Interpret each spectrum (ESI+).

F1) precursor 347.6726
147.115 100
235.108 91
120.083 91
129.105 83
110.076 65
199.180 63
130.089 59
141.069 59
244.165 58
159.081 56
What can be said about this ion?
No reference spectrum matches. No formula scored well. It comes off at 171 s.

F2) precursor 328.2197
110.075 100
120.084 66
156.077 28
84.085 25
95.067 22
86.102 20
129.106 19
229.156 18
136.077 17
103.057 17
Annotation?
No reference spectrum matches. No formula scored well. It comes off at 180 s.

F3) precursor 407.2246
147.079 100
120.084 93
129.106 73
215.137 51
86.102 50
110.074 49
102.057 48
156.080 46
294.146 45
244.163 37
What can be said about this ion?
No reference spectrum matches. No formula scored well. It comes off at 171 s.

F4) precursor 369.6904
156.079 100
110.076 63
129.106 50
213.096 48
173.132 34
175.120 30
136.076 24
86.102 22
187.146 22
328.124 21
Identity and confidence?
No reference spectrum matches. No formula scored well. It comes off at 178 s.

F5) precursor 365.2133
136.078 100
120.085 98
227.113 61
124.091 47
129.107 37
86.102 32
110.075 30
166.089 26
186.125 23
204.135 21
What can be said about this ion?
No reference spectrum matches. No formula scored well. It comes off at 166 s.

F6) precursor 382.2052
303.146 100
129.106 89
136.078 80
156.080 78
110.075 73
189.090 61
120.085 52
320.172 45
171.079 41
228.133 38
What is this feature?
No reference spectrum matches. No formula scored well. It comes off at 165 s.

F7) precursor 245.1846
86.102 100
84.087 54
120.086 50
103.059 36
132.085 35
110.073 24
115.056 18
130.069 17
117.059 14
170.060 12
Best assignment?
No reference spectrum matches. No formula scored well. It comes off at 176 s.

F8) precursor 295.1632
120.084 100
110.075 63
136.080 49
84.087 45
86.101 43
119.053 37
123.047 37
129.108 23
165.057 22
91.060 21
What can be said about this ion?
Best ion formula, uncertain: C15H23N2O4+. Some main peaks are unassigned, so the spectrum may be mixed. It comes off at 159 s.

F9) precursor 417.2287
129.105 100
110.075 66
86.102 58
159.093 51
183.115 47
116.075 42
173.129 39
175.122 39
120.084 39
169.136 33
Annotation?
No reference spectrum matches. No formula scored well. It comes off at 170 s.

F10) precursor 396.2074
187.146 100 C9H19N2O2+
120.085 26
129.105 23
136.077 21
86.102 15
215.139 10 C10H19N2O3+
188.150 10
110.076 9
147.116 9 C11H15+
281.114 9 C13H17N2O5+
What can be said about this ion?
Best ion formula, uncertain: C19H30N3O6+. This scan alone may not settle the call. It comes off at 180 s.
Chance of each structure for C19H29N3O6 [M+H]+: Thr-Ile-Tyr, CCC(C)C(NC(=O)C(N)C(C)O)C(=O)NC(Cc1ccc(O)cc1)C(=O)O (0.06); Leu-Thr-Tyr, CC(C)CC(N)C(=O)NC(C(=O)NC(Cc1ccc(O)cc1)C(=O)O)C(C)O (0.03); Thr-Leu-Tyr, CC(C)CC(NC(=O)C(N)C(C)O)C(=O)NC(Cc1ccc(O)cc1)C(=O)O (0.03); not listed (0.88)

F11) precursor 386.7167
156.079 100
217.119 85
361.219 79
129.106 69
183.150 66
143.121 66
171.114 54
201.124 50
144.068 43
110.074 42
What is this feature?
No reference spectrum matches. No formula scored well. It comes off at 164 s.

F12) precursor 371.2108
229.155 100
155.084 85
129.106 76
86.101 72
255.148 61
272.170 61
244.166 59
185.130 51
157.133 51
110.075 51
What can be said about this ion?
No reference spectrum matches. No formula scored well. It comes off at 165 s.

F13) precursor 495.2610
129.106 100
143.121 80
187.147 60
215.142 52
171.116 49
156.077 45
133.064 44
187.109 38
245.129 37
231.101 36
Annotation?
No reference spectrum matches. No formula scored well. It comes off at 169 s.

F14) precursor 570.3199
215.139 100 C10H19N2O3+
257.124 29
328.197 14
229.130 13 C9H17N4O3+
186.088 13 C7H12N3O3+
356.191 11
216.142 10
183.115 7
311.173 7
285.155 7
Best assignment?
Likely formula C25H43N7O8 ([M+H]+, ion C25H44N7O8+). Class: Polypeptides. It comes off at 172 s.

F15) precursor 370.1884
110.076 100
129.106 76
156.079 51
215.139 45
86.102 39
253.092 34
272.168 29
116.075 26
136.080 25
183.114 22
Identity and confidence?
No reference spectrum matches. No formula scored well. It comes off at 174 s.

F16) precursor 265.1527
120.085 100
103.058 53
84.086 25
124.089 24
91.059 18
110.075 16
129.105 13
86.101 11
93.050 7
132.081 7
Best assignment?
Likely formula C14H20N2O3 ([M+H]+, ion C14H21N2O3+). Some main peaks are unassigned, so the spectrum may be mixed. It comes off at 162 s.

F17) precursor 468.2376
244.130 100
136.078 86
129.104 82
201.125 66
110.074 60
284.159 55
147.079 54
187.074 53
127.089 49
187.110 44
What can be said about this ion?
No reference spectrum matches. No formula scored well. It comes off at 171 s.

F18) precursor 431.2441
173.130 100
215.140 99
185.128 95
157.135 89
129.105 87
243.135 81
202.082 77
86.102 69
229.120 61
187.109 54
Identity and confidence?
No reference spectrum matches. No formula scored well. Small ions: 157.135 C8H17N2O+. It comes off at 175 s.

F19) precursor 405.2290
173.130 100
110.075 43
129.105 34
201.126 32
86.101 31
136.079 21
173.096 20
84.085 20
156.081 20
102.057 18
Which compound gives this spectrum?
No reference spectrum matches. No formula scored well. Small ions: 156.081 C11H10N+. It comes off at 160 s.

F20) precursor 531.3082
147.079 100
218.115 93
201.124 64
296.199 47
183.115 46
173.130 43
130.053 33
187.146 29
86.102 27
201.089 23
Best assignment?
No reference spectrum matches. No formula scored well. It comes off at 166 s.

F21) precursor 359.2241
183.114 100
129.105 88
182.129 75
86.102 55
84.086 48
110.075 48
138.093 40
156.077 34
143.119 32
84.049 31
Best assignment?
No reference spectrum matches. No formula scored well. Small ions: 138.093 C8H12NO+. It comes off at 173 s.

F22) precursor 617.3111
617.313 100 C26H45N6O11+ precursor
245.075 95
358.125 87 C14H20N3O8+
260.197 67 C12H26N3O3+
201.123 53 C9H17N2O3+
147.078 53
147.116 51 C11H15+
102.059 51
187.108 39 C8H15N2O3+
243.098 39
Best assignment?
Likely formula C26H44N6O11 ([M+H]+, ion C26H45N6O11+). This scan alone may not settle the call. It comes off at 168 s.

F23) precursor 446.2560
86.102 100
110.076 91
201.125 83 C9H17N2O3+
189.087 81 C7H13N2O4+
129.105 70
159.094 69
120.085 58
219.134 58 C9H19N2O4+
173.130 56 C8H17N2O2+
156.080 55 C11H10N+
What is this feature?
Likely formula C19H35N5O7 ([M+H]+, ion C19H36N5O7+). This scan alone may not settle the call. It comes off at 180 s.

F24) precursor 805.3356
805.342 100 C32H53N8O14S+ precursor
129.106 51
433.172 41
244.128 35
213.089 19
226.120 17 C10H16N3O3+
373.175 16
803.418 16
355.163 12
803.376 10
Identity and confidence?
Best ion formula, uncertain: C32H53N8O14S+. It comes off at 167 s.

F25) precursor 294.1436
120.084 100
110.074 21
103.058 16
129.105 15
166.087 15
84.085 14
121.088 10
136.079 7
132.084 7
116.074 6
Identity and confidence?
Best ion formula, uncertain: C14H20N3O4+. This ion alone may not settle the call. Some main peaks are unassigned, so the spectrum may be mixed. It comes off at 157 s.

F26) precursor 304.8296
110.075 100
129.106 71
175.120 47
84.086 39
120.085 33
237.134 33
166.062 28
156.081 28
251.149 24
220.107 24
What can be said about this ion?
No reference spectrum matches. No formula scored well. It comes off at 158 s.

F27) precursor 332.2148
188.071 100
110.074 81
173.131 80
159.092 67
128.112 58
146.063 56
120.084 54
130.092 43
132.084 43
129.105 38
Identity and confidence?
Best ion formula, uncertain: C15H30N3O5+. The call may need more than this one scan. Some main peaks are unassigned, so the spectrum may be mixed. It comes off at 175 s.

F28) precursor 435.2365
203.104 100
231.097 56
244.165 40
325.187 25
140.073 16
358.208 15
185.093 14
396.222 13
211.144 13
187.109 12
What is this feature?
Likely magnesium adduct ion: MgC15H38N3O8Na+. It comes off at 162 s.

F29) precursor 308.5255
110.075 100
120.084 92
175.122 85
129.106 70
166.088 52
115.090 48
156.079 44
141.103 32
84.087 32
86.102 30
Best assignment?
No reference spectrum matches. No formula scored well. It comes off at 164 s.

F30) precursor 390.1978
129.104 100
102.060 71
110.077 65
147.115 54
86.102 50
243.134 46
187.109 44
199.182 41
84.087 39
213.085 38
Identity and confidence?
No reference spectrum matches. No formula scored well. It comes off at 157 s.

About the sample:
Organism or sample type: Mus musculus
Acquired on: maXis 4G
Material: duodenum
Treatment: PLT bile acid gavage
Extract: methanol-water (7:3)
Project: Bile acids gavage experiment
